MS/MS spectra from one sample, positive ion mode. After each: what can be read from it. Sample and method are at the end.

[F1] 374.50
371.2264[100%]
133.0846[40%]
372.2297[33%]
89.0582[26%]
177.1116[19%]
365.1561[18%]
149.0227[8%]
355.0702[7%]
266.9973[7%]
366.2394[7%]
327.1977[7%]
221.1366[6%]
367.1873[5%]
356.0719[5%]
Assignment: Likely siloxane background ion. This scan alone may not settle the call. Estimated probability 0.93. Retention time: 434 s.

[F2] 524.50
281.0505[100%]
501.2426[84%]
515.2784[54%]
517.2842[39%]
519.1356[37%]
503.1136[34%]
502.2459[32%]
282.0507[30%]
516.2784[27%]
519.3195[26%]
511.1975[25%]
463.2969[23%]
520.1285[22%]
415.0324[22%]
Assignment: Likely siloxane background ion. This scan alone may not settle the call. Estimated probability 0.93. Retention time: 434 s.

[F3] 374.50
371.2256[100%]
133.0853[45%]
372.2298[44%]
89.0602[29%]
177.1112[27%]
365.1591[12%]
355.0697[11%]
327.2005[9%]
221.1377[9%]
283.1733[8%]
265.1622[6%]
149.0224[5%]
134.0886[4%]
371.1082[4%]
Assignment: Likely siloxane background ion. This scan alone may not settle the call. Estimated probability 0.93. Retention time: 435 s.

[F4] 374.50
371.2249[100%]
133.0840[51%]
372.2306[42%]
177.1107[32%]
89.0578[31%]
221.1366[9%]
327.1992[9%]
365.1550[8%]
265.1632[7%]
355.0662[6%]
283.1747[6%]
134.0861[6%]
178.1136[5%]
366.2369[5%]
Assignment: Likely siloxane background ion. This scan alone may not settle the call. Estimated probability 0.93. Retention time: 436 s.

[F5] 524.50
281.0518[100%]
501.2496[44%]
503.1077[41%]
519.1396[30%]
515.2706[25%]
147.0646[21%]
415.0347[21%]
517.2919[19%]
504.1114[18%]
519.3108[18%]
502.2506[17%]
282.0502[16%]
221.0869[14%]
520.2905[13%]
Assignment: Likely siloxane background ion. This scan alone may not settle the call. Estimated probability 0.93. Retention time: 436 s.

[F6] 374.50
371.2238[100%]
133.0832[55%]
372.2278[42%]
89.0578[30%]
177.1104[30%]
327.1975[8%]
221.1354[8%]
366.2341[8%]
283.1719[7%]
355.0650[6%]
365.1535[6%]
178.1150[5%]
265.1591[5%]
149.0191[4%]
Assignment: Likely siloxane background ion. This scan alone may not settle the call. Estimated probability 0.93. Retention time: 436 s.

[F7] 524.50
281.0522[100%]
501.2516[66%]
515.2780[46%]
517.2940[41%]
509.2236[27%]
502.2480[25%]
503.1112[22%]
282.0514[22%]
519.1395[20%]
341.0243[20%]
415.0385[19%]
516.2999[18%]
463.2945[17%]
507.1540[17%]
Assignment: Likely siloxane background ion. This scan alone may not settle the call. Estimated probability 0.93. Retention time: 436 s.

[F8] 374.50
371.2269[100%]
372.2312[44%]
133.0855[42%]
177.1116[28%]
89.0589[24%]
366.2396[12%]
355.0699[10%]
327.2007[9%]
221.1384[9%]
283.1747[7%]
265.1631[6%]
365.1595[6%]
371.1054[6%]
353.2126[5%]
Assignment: Likely siloxane background ion. This scan alone may not settle the call. Estimated probability 0.93. Retention time: 437 s.

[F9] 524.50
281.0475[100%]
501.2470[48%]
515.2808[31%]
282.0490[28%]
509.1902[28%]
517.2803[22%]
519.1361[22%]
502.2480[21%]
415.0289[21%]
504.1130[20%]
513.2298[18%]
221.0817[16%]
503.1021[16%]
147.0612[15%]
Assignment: Likely siloxane background ion. This scan alone may not settle the call. Estimated probability 0.93. Retention time: 437 s.

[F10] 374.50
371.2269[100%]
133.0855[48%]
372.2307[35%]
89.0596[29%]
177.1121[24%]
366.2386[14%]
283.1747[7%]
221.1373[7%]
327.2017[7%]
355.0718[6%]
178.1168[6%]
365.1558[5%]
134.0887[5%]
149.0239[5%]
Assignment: Likely siloxane background ion. This scan alone may not settle the call. Estimated probability 0.93. Retention time: 438 s.

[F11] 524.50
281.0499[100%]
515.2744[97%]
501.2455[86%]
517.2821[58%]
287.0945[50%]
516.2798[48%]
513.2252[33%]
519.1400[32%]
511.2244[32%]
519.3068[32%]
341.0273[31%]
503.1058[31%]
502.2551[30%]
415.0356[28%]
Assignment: Likely siloxane background ion. This scan alone may not settle the call. Estimated probability 0.93. Retention time: 438 s.

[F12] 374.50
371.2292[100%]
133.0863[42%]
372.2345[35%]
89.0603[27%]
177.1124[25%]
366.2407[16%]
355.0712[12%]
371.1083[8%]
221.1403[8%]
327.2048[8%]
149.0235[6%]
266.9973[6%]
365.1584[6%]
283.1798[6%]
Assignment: Likely siloxane background ion. This scan alone may not settle the call. Estimated probability 0.93. Retention time: 438 s.

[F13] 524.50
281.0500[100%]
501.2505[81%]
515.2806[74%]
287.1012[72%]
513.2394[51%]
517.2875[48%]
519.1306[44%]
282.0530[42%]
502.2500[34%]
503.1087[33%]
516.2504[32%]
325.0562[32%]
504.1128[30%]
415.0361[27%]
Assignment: Likely siloxane background ion. This scan alone may not settle the call. Estimated probability 0.93. Retention time: 439 s.

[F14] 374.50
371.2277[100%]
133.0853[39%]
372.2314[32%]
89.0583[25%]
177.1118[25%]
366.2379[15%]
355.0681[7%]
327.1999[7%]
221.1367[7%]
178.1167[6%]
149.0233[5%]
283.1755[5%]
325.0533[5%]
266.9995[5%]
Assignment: Likely siloxane background ion. This scan alone may not settle the call. Estimated probability 0.93. Retention time: 439 s.

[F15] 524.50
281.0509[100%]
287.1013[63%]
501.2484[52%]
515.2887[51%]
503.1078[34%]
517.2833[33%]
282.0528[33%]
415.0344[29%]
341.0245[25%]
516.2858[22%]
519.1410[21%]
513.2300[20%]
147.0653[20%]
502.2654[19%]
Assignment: Likely siloxane background ion. This scan alone may not settle the call. Estimated probability 0.93. Retention time: 439 s.

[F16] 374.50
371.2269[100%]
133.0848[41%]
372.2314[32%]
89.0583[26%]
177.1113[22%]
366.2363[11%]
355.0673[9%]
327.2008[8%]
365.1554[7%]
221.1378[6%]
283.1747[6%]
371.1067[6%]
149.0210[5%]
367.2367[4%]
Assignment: Likely siloxane background ion. This scan alone may not settle the call. Estimated probability 0.93. Retention time: 440 s.

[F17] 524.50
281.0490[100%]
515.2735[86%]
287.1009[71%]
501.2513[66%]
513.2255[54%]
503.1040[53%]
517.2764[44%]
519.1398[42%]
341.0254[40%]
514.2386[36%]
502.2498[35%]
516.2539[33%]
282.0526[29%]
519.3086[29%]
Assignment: Likely siloxane background ion. This scan alone may not settle the call. Estimated probability 0.93. Retention time: 440 s.

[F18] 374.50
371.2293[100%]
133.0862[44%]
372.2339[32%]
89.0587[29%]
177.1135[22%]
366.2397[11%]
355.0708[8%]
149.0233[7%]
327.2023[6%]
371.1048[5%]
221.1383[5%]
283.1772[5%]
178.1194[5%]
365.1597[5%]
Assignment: Likely siloxane background ion. This scan alone may not settle the call. Estimated probability 0.93. Retention time: 440 s.

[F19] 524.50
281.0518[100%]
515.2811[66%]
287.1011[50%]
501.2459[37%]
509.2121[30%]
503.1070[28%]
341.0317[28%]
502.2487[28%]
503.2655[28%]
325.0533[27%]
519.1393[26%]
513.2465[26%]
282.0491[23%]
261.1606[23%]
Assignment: Likely siloxane background ion. This scan alone may not settle the call. Estimated probability 0.93. Retention time: 441 s.

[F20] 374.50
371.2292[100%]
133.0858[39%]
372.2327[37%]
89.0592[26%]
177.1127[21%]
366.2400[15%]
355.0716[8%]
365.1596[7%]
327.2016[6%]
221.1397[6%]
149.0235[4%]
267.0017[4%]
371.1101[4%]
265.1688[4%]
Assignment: Likely siloxane background ion. This scan alone may not settle the call. Estimated probability 0.93. Retention time: 441 s.

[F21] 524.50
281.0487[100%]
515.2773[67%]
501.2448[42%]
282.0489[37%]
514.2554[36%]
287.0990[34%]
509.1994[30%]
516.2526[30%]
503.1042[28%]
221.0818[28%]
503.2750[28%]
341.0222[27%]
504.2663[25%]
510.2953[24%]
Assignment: Likely siloxane background ion. This scan alone may not settle the call. Estimated probability 0.93. Retention time: 441 s.

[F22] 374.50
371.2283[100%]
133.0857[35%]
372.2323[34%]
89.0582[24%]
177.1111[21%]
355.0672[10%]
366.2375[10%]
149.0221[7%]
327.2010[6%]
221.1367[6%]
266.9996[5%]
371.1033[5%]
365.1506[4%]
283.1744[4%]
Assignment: Likely siloxane background ion. This scan alone may not settle the call. Estimated probability 0.93. Retention time: 442 s.

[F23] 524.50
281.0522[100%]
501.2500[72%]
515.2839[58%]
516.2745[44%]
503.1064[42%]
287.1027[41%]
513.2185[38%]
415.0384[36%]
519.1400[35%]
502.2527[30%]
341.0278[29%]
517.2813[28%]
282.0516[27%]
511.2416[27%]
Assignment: Likely siloxane background ion. This scan alone may not settle the call. Estimated probability 0.93. Retention time: 442 s.

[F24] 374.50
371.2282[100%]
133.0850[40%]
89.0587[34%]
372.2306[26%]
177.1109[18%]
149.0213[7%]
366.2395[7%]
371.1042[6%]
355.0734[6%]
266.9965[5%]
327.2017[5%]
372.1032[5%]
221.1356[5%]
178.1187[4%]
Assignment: Likely siloxane background ion. This scan alone may not settle the call. Estimated probability 0.93. Retention time: 443 s.

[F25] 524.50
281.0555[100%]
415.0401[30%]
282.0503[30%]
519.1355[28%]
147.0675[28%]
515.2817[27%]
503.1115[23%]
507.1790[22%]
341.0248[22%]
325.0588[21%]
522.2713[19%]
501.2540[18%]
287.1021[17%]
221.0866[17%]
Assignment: Likely siloxane background ion. This scan alone may not settle the call. Estimated probability 0.93. Retention time: 443 s.

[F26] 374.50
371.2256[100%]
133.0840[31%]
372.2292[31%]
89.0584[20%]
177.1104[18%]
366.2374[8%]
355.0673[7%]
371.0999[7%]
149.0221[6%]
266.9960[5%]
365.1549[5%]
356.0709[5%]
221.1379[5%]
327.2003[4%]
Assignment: Likely siloxane background ion. This scan alone may not settle the call. Estimated probability 0.93. Retention time: 443 s.

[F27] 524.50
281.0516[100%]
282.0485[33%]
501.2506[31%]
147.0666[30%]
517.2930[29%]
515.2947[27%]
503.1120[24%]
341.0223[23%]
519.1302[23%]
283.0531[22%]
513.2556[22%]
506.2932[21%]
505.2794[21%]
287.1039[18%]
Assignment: Likely siloxane background ion. This scan alone may not settle the call. Estimated probability 0.93. Retention time: 443 s.

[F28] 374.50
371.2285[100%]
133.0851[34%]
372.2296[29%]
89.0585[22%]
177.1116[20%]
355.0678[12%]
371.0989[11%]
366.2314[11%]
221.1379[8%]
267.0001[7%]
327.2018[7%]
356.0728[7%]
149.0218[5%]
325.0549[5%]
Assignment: Likely siloxane background ion. This scan alone may not settle the call. Estimated probability 0.93. Retention time: 444 s.

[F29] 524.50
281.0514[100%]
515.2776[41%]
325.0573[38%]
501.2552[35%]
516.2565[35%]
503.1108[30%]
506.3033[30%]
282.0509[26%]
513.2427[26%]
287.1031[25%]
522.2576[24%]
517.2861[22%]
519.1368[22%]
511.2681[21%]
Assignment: Likely siloxane background ion. This scan alone may not settle the call. Estimated probability 0.93. Retention time: 444 s.

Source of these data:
Species: Homo sapiens
Mass spectrometer: TripleTOF 5600+
Method: SWATH positive mode
Material: serum
Clinical group: NASH with hepatocellular carcinoma
Study: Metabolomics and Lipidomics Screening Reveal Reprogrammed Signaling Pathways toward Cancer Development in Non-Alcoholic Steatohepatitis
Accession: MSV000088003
